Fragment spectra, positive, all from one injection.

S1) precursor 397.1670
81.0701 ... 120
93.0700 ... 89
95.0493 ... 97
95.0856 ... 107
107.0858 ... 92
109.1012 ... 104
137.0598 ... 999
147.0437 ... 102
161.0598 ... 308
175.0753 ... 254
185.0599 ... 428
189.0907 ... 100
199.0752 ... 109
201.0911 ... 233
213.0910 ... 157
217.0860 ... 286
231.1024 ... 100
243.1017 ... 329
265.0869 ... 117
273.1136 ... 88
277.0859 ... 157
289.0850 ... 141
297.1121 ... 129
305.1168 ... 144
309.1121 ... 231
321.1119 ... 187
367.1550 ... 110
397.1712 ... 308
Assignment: Formula candidates: C23H25O6+, score 0.19. Low-mass fragments fit 109.1012 C8H13+, 107.0858 C8H11+, 95.0856 C7H11+, 93.0700 C7H9+, 81.0701 C6H9+. RT 3.3 min.

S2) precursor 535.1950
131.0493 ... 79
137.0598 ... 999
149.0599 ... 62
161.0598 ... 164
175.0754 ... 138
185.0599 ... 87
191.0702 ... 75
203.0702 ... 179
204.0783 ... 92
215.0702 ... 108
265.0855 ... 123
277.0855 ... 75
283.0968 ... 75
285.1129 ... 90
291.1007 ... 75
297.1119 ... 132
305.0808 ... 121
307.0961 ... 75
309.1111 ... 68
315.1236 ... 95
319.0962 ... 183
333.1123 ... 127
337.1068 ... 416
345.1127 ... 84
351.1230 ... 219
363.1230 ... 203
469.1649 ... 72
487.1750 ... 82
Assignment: Tentatively COc1cc(C2Oc3c(OC)cc(C4Oc5c(OC)cc(C=CC=O)cc5C4CO)cc3C2CO)ccc1O or a related isomer (C30H30O9, [M+H]+). Confidence 0.51. RT 3.3 min.
Annotated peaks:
  487.1750 C29H27O7+ loss of CH4O2
  469.1649 C29H25O6+ loss of CH6O3
  363.1230 C22H19O5+ loss of C8H12O4
  351.1230 C21H19O5+ loss of C9H12O4
  345.1127 C22H17O4+ loss of C8H14O5
  337.1068 C20H17O5+ loss of C10H14O4
  333.1123 C21H17O4+
  319.0962 C20H15O4+
  315.1236 C18H19O5+
  309.1111 C19H17O4+
  307.0961 C19H15O4+
  305.0808 C19H13O4+
  297.1119 C18H17O4+
  291.1007 C19H15O3+
  285.1129 C17H17O4+
  283.0968 C17H15O4+
  277.0855 C18H13O3+
  265.0855 C17H13O3+
  215.0702 C13H11O3+
  203.0702 C12H11O3+
  191.0702 C11H11O3+
  185.0599 C12H9O2+
  175.0754 C11H11O2+
  161.0598 C10H9O2+
  149.0599 C9H9O2+
  137.0598 C8H9O2+
  131.0493 C9H7O+
Structure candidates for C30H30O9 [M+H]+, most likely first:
  COc1cc(C2Oc3c(OC)cc(C4Oc5c(OC)cc(C=CC=O)cc5C4CO)cc3C2CO)ccc1O: 25%
  something else: 75%

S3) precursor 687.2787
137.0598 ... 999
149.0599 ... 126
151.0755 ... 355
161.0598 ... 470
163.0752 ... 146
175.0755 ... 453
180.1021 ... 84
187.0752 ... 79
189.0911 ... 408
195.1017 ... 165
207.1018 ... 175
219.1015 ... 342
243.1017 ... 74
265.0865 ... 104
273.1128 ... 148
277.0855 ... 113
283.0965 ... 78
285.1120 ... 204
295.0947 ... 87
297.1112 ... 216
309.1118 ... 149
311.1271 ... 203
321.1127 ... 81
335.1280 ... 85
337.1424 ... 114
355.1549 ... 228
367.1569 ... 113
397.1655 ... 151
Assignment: Formula candidates: C39H43O11+, score 0.23. RT 3.3 min.

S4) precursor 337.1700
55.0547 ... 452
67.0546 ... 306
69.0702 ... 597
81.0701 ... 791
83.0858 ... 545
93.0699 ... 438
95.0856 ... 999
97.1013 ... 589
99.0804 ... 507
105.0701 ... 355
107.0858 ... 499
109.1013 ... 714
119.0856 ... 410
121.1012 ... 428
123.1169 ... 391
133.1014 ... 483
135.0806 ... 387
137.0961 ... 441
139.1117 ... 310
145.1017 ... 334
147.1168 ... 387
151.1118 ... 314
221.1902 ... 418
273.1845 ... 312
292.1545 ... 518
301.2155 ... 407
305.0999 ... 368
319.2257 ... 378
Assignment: Low-mass fragments fit 147.1168 C11H15+, 145.1017 C11H13+, 133.1014 C10H13+, 123.1169 C9H15+, 119.0856 C9H11+, 109.1013 C8H13+, 107.0858 C8H11+, 105.0701 C8H9+, 97.1013 C7H13+, 95.0856 C7H11+, 93.0699 C7H9+, 83.0858 C6H11+, 81.0701 C6H9+, 69.0702 C5H9+, 67.0546 C5H7+, 55.0547 C4H7+. RT 3.4 min.

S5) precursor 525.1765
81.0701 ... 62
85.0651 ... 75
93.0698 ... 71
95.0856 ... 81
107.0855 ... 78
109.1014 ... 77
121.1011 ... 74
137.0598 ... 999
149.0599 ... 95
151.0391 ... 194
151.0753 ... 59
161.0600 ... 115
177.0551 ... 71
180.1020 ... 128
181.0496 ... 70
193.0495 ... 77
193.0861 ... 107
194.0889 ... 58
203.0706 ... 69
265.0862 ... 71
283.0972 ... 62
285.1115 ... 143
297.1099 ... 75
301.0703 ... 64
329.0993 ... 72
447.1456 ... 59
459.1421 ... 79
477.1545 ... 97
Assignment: Low-mass fragments fit 109.1014 C8H13+, 107.0855 C8H11+, 95.0856 C7H11+, 93.0698 C7H9+, 85.0651 C5H9O+, 81.0701 C6H9+. RT 3.4 min.

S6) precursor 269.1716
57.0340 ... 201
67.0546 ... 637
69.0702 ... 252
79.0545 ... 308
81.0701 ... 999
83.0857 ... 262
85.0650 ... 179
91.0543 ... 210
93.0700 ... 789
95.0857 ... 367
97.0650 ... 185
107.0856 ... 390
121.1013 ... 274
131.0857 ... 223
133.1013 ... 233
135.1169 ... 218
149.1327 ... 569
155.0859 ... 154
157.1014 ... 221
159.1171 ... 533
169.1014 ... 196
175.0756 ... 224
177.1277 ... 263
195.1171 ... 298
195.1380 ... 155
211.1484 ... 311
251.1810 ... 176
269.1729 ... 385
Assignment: Low-mass fragments fit 83.0857 C6H11+, 69.0702 C5H9+, 67.0546 C5H7+, 57.0340 C3H5O+. RT 3.5 min.

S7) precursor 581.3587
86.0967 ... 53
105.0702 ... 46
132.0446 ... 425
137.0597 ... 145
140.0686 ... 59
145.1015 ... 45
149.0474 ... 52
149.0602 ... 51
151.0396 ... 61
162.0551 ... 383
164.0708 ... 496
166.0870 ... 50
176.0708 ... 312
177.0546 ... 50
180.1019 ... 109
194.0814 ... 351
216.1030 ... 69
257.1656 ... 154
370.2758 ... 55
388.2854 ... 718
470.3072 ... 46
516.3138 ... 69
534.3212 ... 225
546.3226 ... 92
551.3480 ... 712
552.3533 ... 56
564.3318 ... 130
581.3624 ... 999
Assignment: Ion formula probably C34H49N2O6+. Confidence 0.69. RT 3.5 min.
Annotated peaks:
  581.3624 C34H49N2O6+ precursor
  564.3318 C34H46NO6+ loss of NH3
  551.3480 C33H47N2O5+ loss of CH2O
  546.3226 C34H44NO5+ loss of H2O + NH3
  534.3212 C33H44NO5+ loss of CH5NO
  516.3138 C33H42NO4+ loss of CH7NO2
  470.3072 C32H40NO2+ loss of C2H9NO4
  388.2854 C24H38NO3+ loss of C10H11NO3
  370.2758 C24H36NO2+
  257.1656 C16H21N2O+
  216.1030 C13H14NO2+
  194.0814 C10H12NO3+
  180.1019 C10H14NO2+
  177.0546 C10H9O3+
  176.0708 C10H10NO2+
  166.0870 C9H12NO2+
  164.0708 C9H10NO2+
  162.0551 C9H8NO2+
  151.0396 C8H7O3+
  149.0602 C9H9O2+
  145.1015 C11H13+
  137.0597 C8H9O2+
  132.0446 C8H6NO+
  105.0702 C8H9+
  86.0967 C5H12N+

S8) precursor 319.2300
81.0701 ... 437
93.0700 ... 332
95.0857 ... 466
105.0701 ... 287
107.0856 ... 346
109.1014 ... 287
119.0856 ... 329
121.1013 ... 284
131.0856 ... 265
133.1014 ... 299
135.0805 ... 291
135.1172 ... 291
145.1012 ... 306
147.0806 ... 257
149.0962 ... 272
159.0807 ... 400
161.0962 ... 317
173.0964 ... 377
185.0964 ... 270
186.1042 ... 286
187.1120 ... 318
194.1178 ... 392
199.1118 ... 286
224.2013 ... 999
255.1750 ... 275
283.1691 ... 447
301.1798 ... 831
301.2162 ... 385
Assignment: Low-mass fragments fit 119.0856 C9H11+, 109.1014 C8H13+, 107.0856 C8H11+, 105.0701 C8H9+, 95.0857 C7H11+, 93.0700 C7H9+, 81.0701 C6H9+. RT 3.6 min.

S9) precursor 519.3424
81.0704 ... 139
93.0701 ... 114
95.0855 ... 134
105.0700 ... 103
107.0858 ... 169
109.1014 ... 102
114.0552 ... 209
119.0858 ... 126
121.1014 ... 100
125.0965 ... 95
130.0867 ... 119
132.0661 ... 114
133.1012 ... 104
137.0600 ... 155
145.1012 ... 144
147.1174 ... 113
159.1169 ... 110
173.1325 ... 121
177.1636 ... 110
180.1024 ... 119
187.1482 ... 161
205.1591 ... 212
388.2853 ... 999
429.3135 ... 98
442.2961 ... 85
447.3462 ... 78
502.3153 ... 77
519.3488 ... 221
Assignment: Ion formula probably C29H47N2O6+. Confidence 0.80. RT 3.6 min.
Annotated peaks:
  519.3488 C29H47N2O6+ precursor
  502.3153 C29H44NO6+ loss of NH3
  447.3462 C28H47O4+ loss of CN2O2
  442.2961 C27H40NO4+ loss of C2H7NO2
  429.3135 C26H41N2O3+ loss of C3H6O3
  388.2853 C24H38NO3+ loss of C5H9NO3
  205.1591 C14H21O+
  187.1482 C14H19+
  180.1024 C10H14NO2+
  177.1636 C13H21+
  173.1325 C13H17+
  159.1169 C12H15+
  147.1174 C11H15+
  145.1012 C11H13+
  137.0600 C8H9O2+
  133.1012 C10H13+
  132.0661 C5H10NO3+
  130.0867 C6H12NO2+
  125.0965 C8H13O+
  119.0858 C9H11+
  114.0552 C5H8NO2+
  109.1014 C8H13+
  107.0858 C8H11+
  105.0700 C8H9+
  95.0855 C7H11+
  93.0701 C7H9+
  81.0704 C6H9+
Structure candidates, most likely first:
  Delaminomycin A, CCC(O)C(C)C=CC=CC(O)CC1C=CC2CC(C)CC(C)C2C1(C)C(O)=C1C(=O)NC(O)C1=O as [M+NH4]+: 14%
  CCC(O)C(C)C=CC=CC(O)CC1C=CC2CC(C)CC(C)C2C1(C)C(=O)N1C(=O)NC(OC)C1O as [M+H]+: 8%
  CCC(O)C(C)C=CC=CC(O)CC1C=CC2CC(C)CC(C)C2C1(C)C(=O)C1C(=O)NC(O)C1=O as [M+NH4]+: 8%
  something else: 70%

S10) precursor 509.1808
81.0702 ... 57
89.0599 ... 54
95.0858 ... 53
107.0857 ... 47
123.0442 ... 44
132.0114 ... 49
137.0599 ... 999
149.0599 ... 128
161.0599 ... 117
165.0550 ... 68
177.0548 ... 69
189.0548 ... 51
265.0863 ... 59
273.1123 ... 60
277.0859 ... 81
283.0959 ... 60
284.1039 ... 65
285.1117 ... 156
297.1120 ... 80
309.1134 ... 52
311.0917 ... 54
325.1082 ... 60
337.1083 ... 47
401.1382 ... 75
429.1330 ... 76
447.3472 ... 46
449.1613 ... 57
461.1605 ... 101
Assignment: Tentatively COc1cc(C2Oc3c(OC)cc(C4Oc5c(OC)cc(C=O)cc5C4CO)cc3C2CO)ccc1O or a related isomer (C28H28O9, [M+H]+). Confidence 0.51. RT 3.6 min.
Annotated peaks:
  461.1605 C27H25O7+ loss of CH4O2
  449.1613 C26H25O7+ loss of C2H4O2
  429.1330 C26H21O6+ loss of C2H8O3
  401.1382 C25H21O5+ loss of C3H8O4
  337.1083 C20H17O5+ loss of C8H12O4
  325.1082 C19H17O5+ loss of C9H12O4
  311.0917 C18H15O5+ loss of C10H14O4
  309.1134 C19H17O4+
  297.1120 C18H17O4+
  285.1117 C17H17O4+
  283.0959 C17H15O4+
  277.0859 C18H13O3+
  273.1123 C16H17O4+
  265.0863 C17H13O3+
  189.0548 C11H9O3+
  177.0548 C10H9O3+
  165.0550 C9H9O3+
  161.0599 C10H9O2+
  149.0599 C9H9O2+
  137.0599 C8H9O2+
  123.0442 C7H7O2+
  107.0857 C8H11+
  95.0858 C7H11+
  89.0599 C4H9O2+
  81.0702 C6H9+
Structure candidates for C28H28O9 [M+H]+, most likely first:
  COc1cc(C2Oc3c(OC)cc(C4Oc5c(OC)cc(C=O)cc5C4CO)cc3C2CO)ccc1O: 27%
  something else: 73%

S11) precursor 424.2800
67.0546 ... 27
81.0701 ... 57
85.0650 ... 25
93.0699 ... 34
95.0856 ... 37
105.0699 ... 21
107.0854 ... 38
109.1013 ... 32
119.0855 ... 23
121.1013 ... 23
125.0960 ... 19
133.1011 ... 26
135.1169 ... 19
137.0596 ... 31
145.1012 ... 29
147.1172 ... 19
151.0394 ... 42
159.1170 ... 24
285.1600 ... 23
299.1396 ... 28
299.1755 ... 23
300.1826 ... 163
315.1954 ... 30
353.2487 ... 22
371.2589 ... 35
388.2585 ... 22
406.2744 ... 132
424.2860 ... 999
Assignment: Precursor loses 2 H2O to 388.2585. Low-mass fragments fit 159.1170 C12H15+, 147.1172 C11H15+, 145.1012 C11H13+, 135.1169 C10H15+, 133.1011 C10H13+, 119.0855 C9H11+, 109.1013 C8H13+, 107.0854 C8H11+, 105.0699 C8H9+, 95.0856 C7H11+, 93.0699 C7H9+, 85.0650 C5H9O+, 81.0701 C6H9+, 67.0546 C5H7+. RT 3.6 min.

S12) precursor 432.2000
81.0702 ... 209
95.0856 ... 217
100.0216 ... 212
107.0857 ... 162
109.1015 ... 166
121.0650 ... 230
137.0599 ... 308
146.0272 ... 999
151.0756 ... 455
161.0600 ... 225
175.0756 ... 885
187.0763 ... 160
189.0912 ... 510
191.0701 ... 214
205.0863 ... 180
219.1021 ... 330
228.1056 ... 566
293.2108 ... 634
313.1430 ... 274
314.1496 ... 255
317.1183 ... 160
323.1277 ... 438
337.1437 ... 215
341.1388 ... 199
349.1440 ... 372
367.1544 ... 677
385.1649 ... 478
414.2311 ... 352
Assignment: Precursor loses C3H9NO2 to 341.1388. Low-mass fragments fit 109.1015 C8H13+, 107.0857 C8H11+, 95.0856 C7H11+, 81.0702 C6H9+. RT 3.7 min.

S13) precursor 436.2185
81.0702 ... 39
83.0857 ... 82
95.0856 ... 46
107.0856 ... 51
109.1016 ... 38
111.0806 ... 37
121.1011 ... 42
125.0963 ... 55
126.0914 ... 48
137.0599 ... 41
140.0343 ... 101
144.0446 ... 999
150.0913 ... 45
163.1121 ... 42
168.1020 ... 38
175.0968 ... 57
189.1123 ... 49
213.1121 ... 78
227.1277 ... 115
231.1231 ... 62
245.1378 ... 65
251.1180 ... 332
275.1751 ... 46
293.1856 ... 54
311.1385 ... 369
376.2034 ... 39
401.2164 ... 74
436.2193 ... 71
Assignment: Low-mass fragments fit 140.0343 C6H6NO3+, 107.0856 C8H11+, 83.0857 C6H11+. RT 3.7 min.

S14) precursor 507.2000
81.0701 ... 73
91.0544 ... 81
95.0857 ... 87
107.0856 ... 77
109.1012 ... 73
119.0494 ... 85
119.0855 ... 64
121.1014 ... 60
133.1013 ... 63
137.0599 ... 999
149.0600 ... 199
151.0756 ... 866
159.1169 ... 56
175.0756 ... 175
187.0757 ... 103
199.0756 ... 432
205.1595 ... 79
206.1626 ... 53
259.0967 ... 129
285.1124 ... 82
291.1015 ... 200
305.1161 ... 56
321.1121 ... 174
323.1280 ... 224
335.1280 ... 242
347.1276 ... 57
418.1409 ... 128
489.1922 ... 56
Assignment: C29H31O8+; most likely C29H30O8 as [M+H]+. No structure assigned. Confidence 0.77. RT 3.7 min.
Annotated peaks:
  489.1922 C29H29O7+ loss of H2O
  418.1409 C25H22O6+•
  347.1276 C22H19O4+ loss of C7H12O4
  335.1280 C21H19O4+ loss of C8H12O4
  323.1280 C20H19O4+ loss of C9H12O4
  321.1121 C20H17O4+ loss of C9H14O4
  305.1161 C20H17O3+
  291.1015 C19H15O3+
  285.1124 C17H17O4+
  259.0967 C15H15O4+
  205.1595 C14H21O+
  199.0756 C13H11O2+
  187.0757 C12H11O2+
  175.0756 C11H11O2+
  159.1169 C12H15+
  151.0756 C9H11O2+
  149.0600 C9H9O2+
  137.0599 C8H9O2+
  133.1013 C10H13+
  119.0855 C9H11+
  119.0494 C8H7O+
  109.1012 C8H13+
  107.0856 C8H11+
  95.0857 C7H11+
  91.0544 C7H7+
  81.0701 C6H9+

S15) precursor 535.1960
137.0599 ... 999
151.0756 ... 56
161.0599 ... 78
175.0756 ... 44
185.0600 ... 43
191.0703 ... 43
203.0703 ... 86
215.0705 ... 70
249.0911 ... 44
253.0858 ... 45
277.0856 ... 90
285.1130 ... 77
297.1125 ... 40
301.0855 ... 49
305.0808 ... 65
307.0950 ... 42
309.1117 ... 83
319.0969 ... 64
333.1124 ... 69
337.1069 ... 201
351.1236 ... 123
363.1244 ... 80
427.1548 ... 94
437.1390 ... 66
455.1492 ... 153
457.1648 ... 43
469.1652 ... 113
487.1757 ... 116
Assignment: Tentatively COc1cc(C2Oc3c(OC)cc(C4Oc5c(OC)cc(C=CC=O)cc5C4CO)cc3C2CO)ccc1O or a related isomer (C30H30O9, [M+H]+). Confidence 0.51. RT 3.8 min.
Annotated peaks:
  487.1757 C29H27O7+ loss of CH4O2
  469.1652 C29H25O6+ loss of CH6O3
  457.1648 C28H25O6+ loss of C2H6O3
  455.1492 C28H23O6+ loss of C2H8O3
  437.1390 C28H21O5+ loss of C2H10O4
  427.1548 C27H23O5+ loss of C3H8O4
  363.1244 C22H19O5+ loss of C8H12O4
  351.1236 C21H19O5+ loss of C9H12O4
  337.1069 C20H17O5+ loss of C10H14O4
  333.1124 C21H17O4+
  319.0969 C20H15O4+
  309.1117 C19H17O4+
  307.0950 C19H15O4+
  305.0808 C19H13O4+
  301.0855 C20H13O3+
  285.1130 C17H17O4+
  277.0856 C18H13O3+
  253.0858 C16H13O3+
  249.0911 C17H13O2+
  215.0705 C13H11O3+
  203.0703 C12H11O3+
  191.0703 C11H11O3+
  185.0600 C12H9O2+
  175.0756 C11H11O2+
  161.0599 C10H9O2+
  151.0756 C9H11O2+
  137.0599 C8H9O2+
Structure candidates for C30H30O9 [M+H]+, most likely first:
  COc1cc(C2Oc3c(OC)cc(C4Oc5c(OC)cc(C=CC=O)cc5C4CO)cc3C2CO)ccc1O: 25%
  something else: 75%

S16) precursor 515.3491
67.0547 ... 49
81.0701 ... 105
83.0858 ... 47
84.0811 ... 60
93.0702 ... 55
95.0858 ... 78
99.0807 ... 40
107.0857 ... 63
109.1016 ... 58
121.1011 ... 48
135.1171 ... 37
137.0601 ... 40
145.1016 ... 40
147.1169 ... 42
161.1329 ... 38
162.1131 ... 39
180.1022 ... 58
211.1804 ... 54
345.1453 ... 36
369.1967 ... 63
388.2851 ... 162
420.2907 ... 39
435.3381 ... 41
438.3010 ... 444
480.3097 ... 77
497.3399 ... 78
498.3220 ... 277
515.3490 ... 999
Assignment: Ion formula probably C30H47N2O5+. Confidence 0.84. RT 3.8 min.
Annotated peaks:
  515.3490 C30H47N2O5+ precursor
  498.3220 C30H44NO5+ loss of NH3
  497.3399 C30H45N2O4+ loss of H2O
  480.3097 C30H42NO4+ loss of H2O + NH3
  438.3010 C28H40NO3+ loss of C2H7NO2
  435.3381 C29H43N2O+ loss of CH4O4
  420.2907 C28H38NO2+ loss of C2H9NO3
  388.2851 C24H38NO3+ loss of C6H9NO2
  345.1453 C18H21N2O5+ loss of C12H26
  211.1804 C12H23N2O+
  180.1022 C10H14NO2+
  162.1131 C7H16NO3+
  161.1329 C12H17+
  147.1169 C11H15+
  145.1016 C11H13+
  137.0601 C8H9O2+
  135.1171 C10H15+
  109.1016 C8H13+
  107.0857 C8H11+
  99.0807 C6H11O+
  95.0858 C7H11+
  93.0702 C7H9+
  84.0811 C5H10N+
  83.0858 C6H11+
  81.0701 C6H9+
  67.0547 C5H7+

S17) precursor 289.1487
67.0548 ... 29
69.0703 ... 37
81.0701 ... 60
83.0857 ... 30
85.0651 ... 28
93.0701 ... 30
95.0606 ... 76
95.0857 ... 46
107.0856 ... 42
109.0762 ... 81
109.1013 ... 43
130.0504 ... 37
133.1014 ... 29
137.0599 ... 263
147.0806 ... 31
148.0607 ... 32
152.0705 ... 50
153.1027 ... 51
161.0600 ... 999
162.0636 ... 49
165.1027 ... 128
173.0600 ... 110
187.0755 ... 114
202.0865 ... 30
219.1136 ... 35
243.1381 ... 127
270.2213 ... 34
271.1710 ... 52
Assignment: Low-mass fragments fit 109.0762 C6H9N2+, 95.0606 C5H7N2+, 81.0701 C6H9+. RT 3.8 min.

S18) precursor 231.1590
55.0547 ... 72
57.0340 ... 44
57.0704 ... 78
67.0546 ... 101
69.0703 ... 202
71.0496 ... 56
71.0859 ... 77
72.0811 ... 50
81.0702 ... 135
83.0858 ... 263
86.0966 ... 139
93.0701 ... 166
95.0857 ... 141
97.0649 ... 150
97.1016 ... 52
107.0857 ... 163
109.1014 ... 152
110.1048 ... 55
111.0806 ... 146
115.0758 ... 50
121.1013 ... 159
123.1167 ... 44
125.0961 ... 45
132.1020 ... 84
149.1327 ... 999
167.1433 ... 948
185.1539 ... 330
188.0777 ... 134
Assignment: Precursor loses CH2O2 to 185.1539, CH2O2 + H2O to 167.1433. Low-mass fragments fit 109.1014 C8H13+, 97.1016 C7H13+, 95.0857 C7H11+, 86.0966 C5H12N+, 83.0858 C6H11+, 81.0702 C6H9+, 72.0811 C4H10N+, 71.0859 C5H11+, 71.0496 C4H7O+, 69.0703 C5H9+, 67.0546 C5H7+, 57.0704 C4H9+, 55.0547 C4H7+. RT 3.8 min.

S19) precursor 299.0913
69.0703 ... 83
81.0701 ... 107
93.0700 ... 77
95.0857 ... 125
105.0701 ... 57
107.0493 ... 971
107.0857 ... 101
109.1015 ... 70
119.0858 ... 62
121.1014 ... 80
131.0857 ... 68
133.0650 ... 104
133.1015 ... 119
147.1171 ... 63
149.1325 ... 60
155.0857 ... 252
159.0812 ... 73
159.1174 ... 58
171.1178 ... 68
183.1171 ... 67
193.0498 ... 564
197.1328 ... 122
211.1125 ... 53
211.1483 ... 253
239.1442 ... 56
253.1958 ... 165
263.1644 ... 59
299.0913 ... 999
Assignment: Ion formula probably C17H15O5+. Confidence 0.87. RT 3.9 min.
Annotated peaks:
  299.0913 C17H15O5+ precursor
  211.1125 C15H15O+ loss of C2O4
  193.0498 C10H9O4+ loss of C7H6O
  183.1171 C14H15+ loss of C3O5
  159.0812 C11H11O+ loss of C6H4O4
  155.0857 C12H11+ loss of C5H4O5
  133.0650 C9H9O+ loss of C8H6O4
  131.0857 C10H11+ loss of C7H4O5
  119.0858 C9H11+ loss of C8H4O5
  107.0493 C7H7O+ loss of C10H8O4
  105.0701 C8H9+ loss of C9H6O5
  93.0700 C7H9+
  81.0701 C6H9+
  69.0703 C5H9+

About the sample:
Sample origin: Homo sapiens
Mass spectrometer: Q Exactive
Preparation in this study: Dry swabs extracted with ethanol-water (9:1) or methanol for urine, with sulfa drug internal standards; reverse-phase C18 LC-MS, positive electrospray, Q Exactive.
Material: feces
Clinical group: healthy
Method: C18 positive ESI, Q Exactive
Extract: ethanol-water (9:1)
Dataset: Amerindians UrbanizationGradient
